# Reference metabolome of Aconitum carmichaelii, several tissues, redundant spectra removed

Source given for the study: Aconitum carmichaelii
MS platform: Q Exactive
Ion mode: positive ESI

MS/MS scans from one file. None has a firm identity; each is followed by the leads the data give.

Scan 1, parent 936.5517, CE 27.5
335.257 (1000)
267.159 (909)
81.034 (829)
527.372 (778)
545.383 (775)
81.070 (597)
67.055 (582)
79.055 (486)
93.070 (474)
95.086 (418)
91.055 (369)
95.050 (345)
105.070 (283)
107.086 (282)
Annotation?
Fragments with one fitting formula: 107.086 C8H11+, 105.070 C8H9+, 95.086 C7H11+, 95.050 C6H7O+, 93.070 C7H9+, 91.055 C7H7+, 81.070 C6H9+, 81.034 C5H5O+, 79.055 C6H7+, 67.055 C5H7+. Commonly read as 91.055 (benzyl or tropylium), though other structures fit.

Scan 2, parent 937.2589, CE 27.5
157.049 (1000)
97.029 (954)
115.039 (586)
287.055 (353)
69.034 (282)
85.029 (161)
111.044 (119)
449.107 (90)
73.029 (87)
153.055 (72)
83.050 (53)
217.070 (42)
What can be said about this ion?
Best ion formula, uncertain: C42H49O24+.
Peaks: 449.107 C21H21O11+ | 287.055 C15H11O6+ | 217.070 C9H13O6+ | 157.049 C7H9O4+ | 153.055 C8H9O3+ | 115.039 C5H7O3+ | 111.044 C6H7O2+ | 97.029 C5H5O2+ | 85.029 C4H5O2+ | 83.050 C5H7O+ | 73.029 C3H5O2+ | 69.034 C4H5O+

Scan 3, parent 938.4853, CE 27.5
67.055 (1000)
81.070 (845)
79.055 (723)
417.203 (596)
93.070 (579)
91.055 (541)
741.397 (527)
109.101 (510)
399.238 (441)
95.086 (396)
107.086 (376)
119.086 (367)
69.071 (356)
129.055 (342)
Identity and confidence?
Fragments with one fitting formula: 129.055 C6H9O3+, 119.086 C9H11+, 109.101 C8H13+, 107.086 C8H11+, 95.086 C7H11+, 93.070 C7H9+, 91.055 C7H7+, 81.070 C6H9+, 79.055 C6H7+, 69.071 C5H9+, 67.055 C5H7+. Commonly read as 91.055 (benzyl or tropylium), though other structures fit.

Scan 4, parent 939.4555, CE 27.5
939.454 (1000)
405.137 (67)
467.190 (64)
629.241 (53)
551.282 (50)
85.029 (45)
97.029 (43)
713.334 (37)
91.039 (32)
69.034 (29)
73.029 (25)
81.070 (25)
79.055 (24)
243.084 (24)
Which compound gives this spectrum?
Best ion formula, uncertain: C45H72NaO19+.
Peaks: 939.454 C45H72NaO19+ precursor | 713.334 C33H54NaO15+ | 629.241 C27H42NaO15+ | 551.282 C27H44NaO10+ | 405.137 C15H26NaO11+ | 243.084 C9H16NaO6+ | 97.029 C5H5O2+ | 91.039 C3H7O3+ | 85.029 C4H5O2+ | 81.070 C6H9+ | 79.055 C6H7+ | 73.029 C3H5O2+ | 69.034 C4H5O+

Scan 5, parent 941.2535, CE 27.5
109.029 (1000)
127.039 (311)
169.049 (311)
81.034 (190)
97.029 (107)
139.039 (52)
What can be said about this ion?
Fragments with one fitting formula: 127.039 C6H7O3+, 109.029 C6H5O2+, 97.029 C5H5O2+, 81.034 C5H5O+.

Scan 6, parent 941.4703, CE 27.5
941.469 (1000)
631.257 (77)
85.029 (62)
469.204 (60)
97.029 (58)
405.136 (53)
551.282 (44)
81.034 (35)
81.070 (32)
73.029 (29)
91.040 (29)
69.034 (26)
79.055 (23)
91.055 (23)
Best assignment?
C45H74NaO19+; most likely C45H74O19 as [M+Na]+. No structure assigned.
Peaks: 941.469 C45H74NaO19+ precursor | 631.257 C27H44NaO15+ | 551.282 C27H44NaO10+ | 469.204 C21H34NaO10+ | 405.136 C15H26NaO11+ | 97.029 C5H5O2+ | 91.055 C7H7+ | 91.040 C3H7O3+ | 85.029 C4H5O2+ | 81.070 C6H9+ | 81.034 C5H5O+ | 79.055 C6H7+ | 73.029 C3H5O2+ | 69.034 C4H5O+

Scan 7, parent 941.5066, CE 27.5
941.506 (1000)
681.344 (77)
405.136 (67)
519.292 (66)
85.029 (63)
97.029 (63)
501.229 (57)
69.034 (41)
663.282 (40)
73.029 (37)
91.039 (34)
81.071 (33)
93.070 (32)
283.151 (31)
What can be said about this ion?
C46H78NaO18+; most likely C46H78O18 as [M+Na]+. No structure assigned.
Peaks: 941.506 C46H78NaO18+ precursor | 681.344 C33H54NaO13+ | 663.282 C28H48NaO16+ | 519.292 C27H44NaO8+ | 405.136 C15H26NaO11+ | 283.151 C13H24NaO5+ | 97.029 C5H5O2+ | 93.070 C7H9+ | 91.039 C3H7O3+ | 85.029 C4H5O2+ | 81.071 C6H9+ | 73.029 C3H5O2+ | 69.034 C4H5O+

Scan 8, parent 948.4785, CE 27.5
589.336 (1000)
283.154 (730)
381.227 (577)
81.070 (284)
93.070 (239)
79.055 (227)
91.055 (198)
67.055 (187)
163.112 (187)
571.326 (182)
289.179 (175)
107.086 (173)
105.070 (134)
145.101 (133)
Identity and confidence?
Best ion formula, uncertain: C45H74NO20+.
Peaks: 589.336 C33H49O9+ | 571.326 C33H47O8+ | 381.227 C21H33O6+ | 289.179 C18H25O3+ | 283.154 C15H23O5+ | 163.112 C11H15O+ | 145.101 C11H13+ | 107.086 C8H11+ | 105.070 C8H9+ | 93.070 C7H9+ | 91.055 C7H7+ | 81.070 C6H9+ | 79.055 C6H7+ | 67.055 C5H7+

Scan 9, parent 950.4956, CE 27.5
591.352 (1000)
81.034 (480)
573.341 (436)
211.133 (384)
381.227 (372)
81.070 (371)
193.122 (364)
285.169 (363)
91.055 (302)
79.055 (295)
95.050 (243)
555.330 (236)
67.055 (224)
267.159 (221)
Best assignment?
C45H76NO20+; most likely C45H72O20 as [M+NH4]+. No structure assigned.
Peaks: 591.352 C33H51O9+ | 573.341 C33H49O8+ | 381.227 C21H33O6+ | 285.169 C15H25O5+ | 267.159 C15H23O4+ | 211.133 C12H19O3+ | 193.122 C12H17O2+ | 95.050 C6H7O+ | 91.055 C7H7+ | 81.070 C6H9+ | 81.034 C5H5O+ | 79.055 C6H7+ | 67.055 C5H7+

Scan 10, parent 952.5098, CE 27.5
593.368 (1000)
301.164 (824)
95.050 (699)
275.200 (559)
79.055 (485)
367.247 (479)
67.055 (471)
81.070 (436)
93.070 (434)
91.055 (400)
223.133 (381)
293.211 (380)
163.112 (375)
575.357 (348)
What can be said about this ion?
Best ion formula, uncertain: C45H78NO20+. Class: Steroids and steroid derivatives.
Peaks: 593.368 C33H53O9+ | 575.357 C33H51O8+ | 367.247 C21H35O5+ | 301.164 C15H25O6+ | 293.211 C18H29O3+ | 275.200 C18H27O2+ | 223.133 C13H19O3+ | 163.112 C11H15O+ | 95.050 C6H7O+ | 93.070 C7H9+ | 91.055 C7H7+ | 81.070 C6H9+ | 79.055 C6H7+ | 67.055 C5H7+

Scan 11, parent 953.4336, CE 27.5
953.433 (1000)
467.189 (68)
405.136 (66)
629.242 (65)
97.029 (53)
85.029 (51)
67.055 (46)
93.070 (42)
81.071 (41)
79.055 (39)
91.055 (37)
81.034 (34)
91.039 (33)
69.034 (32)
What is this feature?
Fragments with one fitting formula: 97.029 C5H5O2+, 93.070 C7H9+, 91.055 C7H7+, 91.039 C3H7O3+, 85.029 C4H5O2+, 81.071 C6H9+, 81.034 C5H5O+, 79.055 C6H7+, 69.034 C4H5O+, 67.055 C5H7+. Commonly read as 91.055 (benzyl or tropylium), though other structures fit.

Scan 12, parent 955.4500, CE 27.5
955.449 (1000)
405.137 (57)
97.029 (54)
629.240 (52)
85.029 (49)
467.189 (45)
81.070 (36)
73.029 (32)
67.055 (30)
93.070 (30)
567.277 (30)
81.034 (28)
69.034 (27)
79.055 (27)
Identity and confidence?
Best ion formula, uncertain: C45H72NaO20+.
Peaks: 955.449 C45H72NaO20+ precursor | 629.240 C27H42NaO15+ | 567.277 C27H44NaO11+ | 467.189 C21H32NaO10+ | 405.137 C15H26NaO11+ | 97.029 C5H5O2+ | 93.070 C7H9+ | 85.029 C4H5O2+ | 81.070 C6H9+ | 81.034 C5H5O+ | 79.055 C6H7+ | 73.029 C3H5O2+ | 69.034 C4H5O+ | 67.055 C5H7+

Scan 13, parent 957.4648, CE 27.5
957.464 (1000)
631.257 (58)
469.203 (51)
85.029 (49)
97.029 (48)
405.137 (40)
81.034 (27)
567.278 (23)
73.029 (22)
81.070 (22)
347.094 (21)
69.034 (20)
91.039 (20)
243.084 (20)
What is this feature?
C45H74NaO20+; most likely C45H74O20 as [M+Na]+. No structure assigned.
Peaks: 957.464 C45H74NaO20+ precursor | 631.257 C27H44NaO15+ | 405.137 C15H26NaO11+ | 347.094 C12H20NaO10+ | 243.084 C9H16NaO6+ | 97.029 C5H5O2+ | 91.039 C3H7O3+ | 85.029 C4H5O2+ | 81.070 C6H9+ | 81.034 C5H5O+ | 73.029 C3H5O2+ | 69.034 C4H5O+

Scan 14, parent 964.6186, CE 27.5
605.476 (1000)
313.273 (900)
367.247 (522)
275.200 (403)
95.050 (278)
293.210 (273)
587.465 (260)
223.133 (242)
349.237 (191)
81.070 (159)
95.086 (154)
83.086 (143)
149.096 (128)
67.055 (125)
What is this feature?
Fragments with one fitting formula: 95.086 C7H11+, 95.050 C6H7O+, 83.086 C6H11+, 81.070 C6H9+, 67.055 C5H7+.

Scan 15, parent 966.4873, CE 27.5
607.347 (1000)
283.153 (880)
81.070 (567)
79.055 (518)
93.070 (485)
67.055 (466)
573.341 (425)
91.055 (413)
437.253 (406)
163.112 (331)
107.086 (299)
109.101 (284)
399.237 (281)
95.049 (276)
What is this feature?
Fragments with one fitting formula: 109.101 C8H13+, 107.086 C8H11+, 95.049 C6H7O+, 93.070 C7H9+, 91.055 C7H7+, 81.070 C6H9+, 79.055 C6H7+, 67.055 C5H7+. Commonly read as 91.055 (benzyl or tropylium), though other structures fit.

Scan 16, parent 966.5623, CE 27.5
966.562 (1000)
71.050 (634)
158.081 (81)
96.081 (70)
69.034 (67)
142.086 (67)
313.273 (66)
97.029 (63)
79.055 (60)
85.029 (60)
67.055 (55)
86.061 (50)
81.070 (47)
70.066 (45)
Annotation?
Fragments with one fitting formula: 97.029 C5H5O2+, 96.081 C6H10N+, 86.061 C4H8NO+, 85.029 C4H5O2+, 81.070 C6H9+, 79.055 C6H7+, 71.050 C4H7O+, 70.066 C4H8N+, 69.034 C4H5O+, 67.055 C5H7+.

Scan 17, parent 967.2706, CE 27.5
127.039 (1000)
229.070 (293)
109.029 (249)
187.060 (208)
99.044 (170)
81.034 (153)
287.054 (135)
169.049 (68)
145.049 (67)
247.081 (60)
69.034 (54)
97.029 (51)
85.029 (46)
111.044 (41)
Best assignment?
Fragments with one fitting formula: 127.039 C6H7O3+, 109.029 C6H5O2+, 99.044 C5H7O2+, 97.029 C5H5O2+, 81.034 C5H5O+, 69.034 C4H5O+.

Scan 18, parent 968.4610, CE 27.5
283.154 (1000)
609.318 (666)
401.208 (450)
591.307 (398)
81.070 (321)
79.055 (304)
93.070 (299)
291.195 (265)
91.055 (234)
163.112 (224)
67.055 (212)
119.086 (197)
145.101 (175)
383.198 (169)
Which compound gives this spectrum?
Fragments with one fitting formula: 145.101 C11H13+, 119.086 C9H11+, 93.070 C7H9+, 91.055 C7H7+, 81.070 C6H9+, 79.055 C6H7+, 67.055 C5H7+. Commonly read as 91.055 (benzyl or tropylium), though other structures fit.

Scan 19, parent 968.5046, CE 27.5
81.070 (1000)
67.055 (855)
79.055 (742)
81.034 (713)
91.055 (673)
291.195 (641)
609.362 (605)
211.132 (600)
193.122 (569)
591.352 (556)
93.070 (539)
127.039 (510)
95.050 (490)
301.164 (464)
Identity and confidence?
Fragments with one fitting formula: 127.039 C6H7O3+, 95.050 C6H7O+, 93.070 C7H9+, 91.055 C7H7+, 81.070 C6H9+, 81.034 C5H5O+, 79.055 C6H7+, 67.055 C5H7+. Commonly read as 91.055 (benzyl or tropylium), though other structures fit.

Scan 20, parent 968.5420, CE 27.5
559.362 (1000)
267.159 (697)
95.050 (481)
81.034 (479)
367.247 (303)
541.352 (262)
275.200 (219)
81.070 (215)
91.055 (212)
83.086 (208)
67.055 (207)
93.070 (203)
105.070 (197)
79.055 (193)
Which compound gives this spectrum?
Fragments with one fitting formula: 105.070 C8H9+, 95.050 C6H7O+, 93.070 C7H9+, 91.055 C7H7+, 83.086 C6H11+, 81.070 C6H9+, 81.034 C5H5O+, 79.055 C6H7+, 67.055 C5H7+. Commonly read as 91.055 (benzyl or tropylium), though other structures fit.

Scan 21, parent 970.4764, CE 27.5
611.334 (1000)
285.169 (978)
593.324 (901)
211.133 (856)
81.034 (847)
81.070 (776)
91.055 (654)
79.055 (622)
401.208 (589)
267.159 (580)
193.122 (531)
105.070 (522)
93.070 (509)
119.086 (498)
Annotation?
Fragments with one fitting formula: 119.086 C9H11+, 105.070 C8H9+, 93.070 C7H9+, 91.055 C7H7+, 81.070 C6H9+, 81.034 C5H5O+, 79.055 C6H7+. Commonly read as 91.055 (benzyl or tropylium), though other structures fit.

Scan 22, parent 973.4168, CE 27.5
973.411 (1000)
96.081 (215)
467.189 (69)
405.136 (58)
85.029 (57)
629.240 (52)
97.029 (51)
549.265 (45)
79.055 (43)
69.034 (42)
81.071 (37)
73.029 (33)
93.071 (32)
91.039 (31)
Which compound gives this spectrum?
Fragments with one fitting formula: 97.029 C5H5O2+, 96.081 C6H10N+, 93.071 C7H9+, 91.039 C3H7O3+, 85.029 C4H5O2+, 81.071 C6H9+, 79.055 C6H7+, 73.029 C3H5O2+.

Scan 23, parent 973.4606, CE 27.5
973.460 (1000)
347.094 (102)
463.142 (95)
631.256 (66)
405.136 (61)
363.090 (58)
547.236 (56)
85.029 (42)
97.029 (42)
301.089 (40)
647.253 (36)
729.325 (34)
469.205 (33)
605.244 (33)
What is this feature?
Best ion formula, uncertain: C45H74NaO21+.
Peaks: 973.460 C45H74NaO21+ precursor | 631.256 C27H44NaO15+ | 547.236 C23H40NaO13+ | 469.205 C21H34NaO10+ | 463.142 C17H28NaO13+ | 405.136 C15H26NaO11+ | 363.090 C12H20NaO11+ | 347.094 C12H20NaO10+ | 301.089 C11H18NaO8+ | 97.029 C5H5O2+ | 85.029 C4H5O2+

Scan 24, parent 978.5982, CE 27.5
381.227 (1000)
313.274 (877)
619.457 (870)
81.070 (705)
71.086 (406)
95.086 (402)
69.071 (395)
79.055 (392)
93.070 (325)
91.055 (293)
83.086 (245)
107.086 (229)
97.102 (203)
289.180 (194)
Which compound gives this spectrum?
Fragments with one fitting formula: 107.086 C8H11+, 97.102 C7H13+, 95.086 C7H11+, 93.070 C7H9+, 91.055 C7H7+, 83.086 C6H11+, 81.070 C6H9+, 79.055 C6H7+, 71.086 C5H11+, 69.071 C5H9+. Commonly read as 91.055 (benzyl or tropylium), though other structures fit.

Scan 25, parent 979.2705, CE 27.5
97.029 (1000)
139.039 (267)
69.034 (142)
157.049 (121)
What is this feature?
Best ion formula, uncertain: C44H51O25+.
Peaks: 157.049 C7H9O4+ | 139.039 C7H7O3+ | 97.029 C5H5O2+ | 69.034 C4H5O+

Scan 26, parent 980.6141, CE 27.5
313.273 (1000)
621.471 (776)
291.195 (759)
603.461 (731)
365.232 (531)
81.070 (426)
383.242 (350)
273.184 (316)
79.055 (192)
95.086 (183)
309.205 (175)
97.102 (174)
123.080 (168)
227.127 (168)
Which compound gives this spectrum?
Fragments with one fitting formula: 123.080 C8H11O+, 97.102 C7H13+, 95.086 C7H11+, 81.070 C6H9+, 79.055 C6H7+.

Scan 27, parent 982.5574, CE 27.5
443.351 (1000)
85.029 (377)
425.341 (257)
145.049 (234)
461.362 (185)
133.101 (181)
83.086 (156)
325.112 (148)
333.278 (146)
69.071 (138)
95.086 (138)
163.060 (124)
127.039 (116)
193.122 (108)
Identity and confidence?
Best ion formula, uncertain: C47H84NO20+.
Peaks: 461.362 C29H49O4+ | 443.351 C29H47O3+ | 425.341 C29H45O2+ | 333.278 C22H37O2+ | 325.112 C12H21O10+ | 193.122 C12H17O2+ | 163.060 C6H11O5+ | 145.049 C6H9O4+ | 133.101 C10H13+ | 127.039 C6H7O3+ | 95.086 C7H11+ | 85.029 C4H5O2+ | 83.086 C6H11+ | 69.071 C5H9+

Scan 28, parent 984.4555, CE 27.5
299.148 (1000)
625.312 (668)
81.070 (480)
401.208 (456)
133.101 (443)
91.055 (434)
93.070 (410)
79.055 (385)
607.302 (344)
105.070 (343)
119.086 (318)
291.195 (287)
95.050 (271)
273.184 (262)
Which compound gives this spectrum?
Fragments with one fitting formula: 133.101 C10H13+, 119.086 C9H11+, 105.070 C8H9+, 95.050 C6H7O+, 93.070 C7H9+, 91.055 C7H7+, 81.070 C6H9+, 79.055 C6H7+. Commonly read as 91.055 (benzyl or tropylium), though other structures fit.

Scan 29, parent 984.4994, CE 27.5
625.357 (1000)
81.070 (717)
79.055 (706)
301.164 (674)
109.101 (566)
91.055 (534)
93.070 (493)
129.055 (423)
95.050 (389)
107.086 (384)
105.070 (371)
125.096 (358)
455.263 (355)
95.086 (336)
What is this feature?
Best ion formula, uncertain: C45H78NO22+.
Peaks: 625.357 C33H53O11+ | 455.263 C24H39O8+ | 301.164 C15H25O6+ | 129.055 C6H9O3+ | 125.096 C8H13O+ | 109.101 C8H13+ | 107.086 C8H11+ | 105.070 C8H9+ | 95.086 C7H11+ | 95.050 C6H7O+ | 93.070 C7H9+ | 91.055 C7H7+ | 81.070 C6H9+ | 79.055 C6H7+
